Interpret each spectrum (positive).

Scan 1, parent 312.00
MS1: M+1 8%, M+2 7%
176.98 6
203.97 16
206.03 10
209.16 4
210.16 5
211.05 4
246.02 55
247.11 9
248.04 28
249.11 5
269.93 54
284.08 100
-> Reads as inorganic or metal-containing ion. This scan alone may not settle the call. Estimated probability 0.78. Retention time: 1.1 min. Energy setting: 35.

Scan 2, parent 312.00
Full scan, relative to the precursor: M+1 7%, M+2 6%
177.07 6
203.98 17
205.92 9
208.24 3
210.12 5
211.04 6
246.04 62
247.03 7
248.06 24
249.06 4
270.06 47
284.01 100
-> Reads as inorganic or metal-containing ion. This scan alone may not settle the call. Estimated probability 0.78. Retention time: 1.1 min. Energy setting: 35.

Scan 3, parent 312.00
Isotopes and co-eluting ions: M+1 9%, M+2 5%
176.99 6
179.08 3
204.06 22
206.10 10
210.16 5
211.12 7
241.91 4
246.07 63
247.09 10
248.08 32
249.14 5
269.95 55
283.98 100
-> Reads as inorganic or metal-containing ion. This scan alone may not settle the call. Estimated probability 0.78. Retention time: 1.2 min. Energy setting: 35.

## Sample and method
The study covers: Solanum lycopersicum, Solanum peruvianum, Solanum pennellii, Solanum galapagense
MS platform: LTQ-FT (Thermo Fisher Scientific)
Run details: cultivar: LA3858; tissue: fruit; organism: Solanum peruvianum
Study: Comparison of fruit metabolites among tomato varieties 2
